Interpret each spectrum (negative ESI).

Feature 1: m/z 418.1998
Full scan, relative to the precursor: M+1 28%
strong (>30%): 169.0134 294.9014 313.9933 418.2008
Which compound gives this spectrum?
Tentative composition C22H24N7O2-. A better scan would help confirm this. Some main peaks are unassigned, so the spectrum may be mixed. RT = 5.2 min

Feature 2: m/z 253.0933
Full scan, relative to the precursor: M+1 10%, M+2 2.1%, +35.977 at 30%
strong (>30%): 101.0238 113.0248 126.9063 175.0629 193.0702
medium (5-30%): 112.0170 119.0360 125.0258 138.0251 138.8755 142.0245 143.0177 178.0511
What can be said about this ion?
Tentative composition C9H17O8-. A better scan would help confirm this. RT = 0.5 min

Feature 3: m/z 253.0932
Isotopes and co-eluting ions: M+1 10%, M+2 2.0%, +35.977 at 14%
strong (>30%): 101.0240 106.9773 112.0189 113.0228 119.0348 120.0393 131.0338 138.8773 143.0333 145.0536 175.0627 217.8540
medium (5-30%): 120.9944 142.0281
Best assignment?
The ion is C9H17O8-. A better scan would help confirm this. RT = 0.4 min

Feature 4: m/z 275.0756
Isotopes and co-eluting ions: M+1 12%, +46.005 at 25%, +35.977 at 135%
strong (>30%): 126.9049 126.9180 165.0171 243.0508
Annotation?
Tentative composition C9H16NaO8-. Another ion of the same compound would help confirm this. Some main peaks are unassigned, so the spectrum may be mixed. RT = 0.6 min

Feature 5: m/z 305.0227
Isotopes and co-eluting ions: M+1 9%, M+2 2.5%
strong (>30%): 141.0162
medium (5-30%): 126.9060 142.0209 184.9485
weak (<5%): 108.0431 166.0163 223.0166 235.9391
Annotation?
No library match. No formula scored well. RT = 0.5 min

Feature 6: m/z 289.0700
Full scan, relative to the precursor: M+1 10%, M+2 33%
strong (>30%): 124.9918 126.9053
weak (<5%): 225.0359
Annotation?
The ion is C9H18ClO8-. Another ion of the same compound would help confirm this. Some main peaks are unassigned, so the spectrum may be mixed. RT = 0.5 min

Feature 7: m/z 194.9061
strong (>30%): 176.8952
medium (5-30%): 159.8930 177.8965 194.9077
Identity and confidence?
Likely inorganic or metal-containing ion. RT = 0.2 min

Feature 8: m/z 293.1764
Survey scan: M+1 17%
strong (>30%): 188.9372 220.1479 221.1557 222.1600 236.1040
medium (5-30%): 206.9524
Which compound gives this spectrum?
Ion C17H25O4-, likely [M-H]- of C17H26O4; structure open. Class: Prenol lipids. A better scan would help confirm this. RT = 5.3 min.
Chance of each structure for C17H26O4 [M-H]-: 6-Gingerol, CCCCCC(O)CC(=O)CCc1ccc(O)c(OC)c1, p=0.27 | Embelin, CCCCCCCC=CCCc1c(O)c(O)cc(O)c1O, p=0.05 | other, p=0.68
Peak assignments: 220.1479 C14H20O2-• | 221.1557 C14H21O2- (loss of C3H4O2)

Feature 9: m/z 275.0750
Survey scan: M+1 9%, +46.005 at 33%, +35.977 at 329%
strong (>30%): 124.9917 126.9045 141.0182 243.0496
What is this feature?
The ion is C9H16NaO8-. Another ion of the same compound would help confirm this. Some main peaks are unassigned, so the spectrum may be mixed. RT = 0.6 min

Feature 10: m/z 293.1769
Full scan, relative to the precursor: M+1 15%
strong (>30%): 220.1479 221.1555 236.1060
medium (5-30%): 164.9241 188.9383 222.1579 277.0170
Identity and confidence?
[M-H]- of C17H26O4; a weak lead is CC(C)(C)C1=CC(O)(CCC(=O)O)C=C(C(C)(C)C)C1=O or something close to it. RT = 5.3 min.
Chance of each structure for C17H26O4 [M-H]-: CC(C)(C)C1=CC(O)(CCC(=O)O)C=C(C(C)(C)C)C1=O, p=0.43 | 2-(3,5-ditert-butyl-4-hydroxyphenoxy)propanoic acid, CC(Oc1cc(C(C)(C)C)c(O)c(C(C)(C)C)c1)C(=O)O, p=0.10 | other, p=0.47
Peak assignments: 220.1479 C14H20O2-• | 221.1555 C14H21O2- (loss of C3H4O2) | 236.1060 C13H16O4-•

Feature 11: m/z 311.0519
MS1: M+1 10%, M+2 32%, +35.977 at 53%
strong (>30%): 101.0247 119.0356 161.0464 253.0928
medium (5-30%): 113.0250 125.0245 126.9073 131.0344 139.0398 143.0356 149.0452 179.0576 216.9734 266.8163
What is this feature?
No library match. No formula scored well. RT = 0.6 min

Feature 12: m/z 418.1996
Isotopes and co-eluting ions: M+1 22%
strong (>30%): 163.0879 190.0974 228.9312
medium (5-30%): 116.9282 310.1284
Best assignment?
Tentative composition C22H24N7O2-. RT = 5.3 min.
Chance of each structure for C22H25N7O2 [M-H]-: Cn1cc(-c2[nH]c3cc(NC(=O)C(N)C4CCCCC4)cc4c3c2C=NNC4=O)cn1, p=0.37 | other, p=0.63
Peak assignments: 163.0879 C9H11N2O- | 190.0974 C8H10N6-•

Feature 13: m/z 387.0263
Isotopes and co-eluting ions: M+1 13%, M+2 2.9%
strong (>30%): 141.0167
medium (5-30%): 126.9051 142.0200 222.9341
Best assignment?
Reads as salt cluster ion (C10H15O10Na4-). RT = 0.5 min

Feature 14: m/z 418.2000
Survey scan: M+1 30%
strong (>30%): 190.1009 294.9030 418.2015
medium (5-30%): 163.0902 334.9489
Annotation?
Tentative composition C22H24N7O2-. A better scan would help confirm this. RT = 5.2 min.
Peak assignments: 190.1009 C12H14O2-• | 418.2015 precursor

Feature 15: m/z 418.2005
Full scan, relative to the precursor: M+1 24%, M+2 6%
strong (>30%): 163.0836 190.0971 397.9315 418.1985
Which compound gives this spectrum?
Tentative composition C22H24N7O2-. A better scan would help confirm this. RT = 5.2 min

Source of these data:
Source: Asparagopsis taxiformis
MS platform: Bruker timsTOF
Study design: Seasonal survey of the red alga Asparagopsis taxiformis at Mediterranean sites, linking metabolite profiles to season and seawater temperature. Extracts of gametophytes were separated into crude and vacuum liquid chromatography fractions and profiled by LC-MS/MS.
Time: Winter
Material: gametophyte thalli
Sampling year: 2021
Sample: fractiontype: I'; month: 12
Title: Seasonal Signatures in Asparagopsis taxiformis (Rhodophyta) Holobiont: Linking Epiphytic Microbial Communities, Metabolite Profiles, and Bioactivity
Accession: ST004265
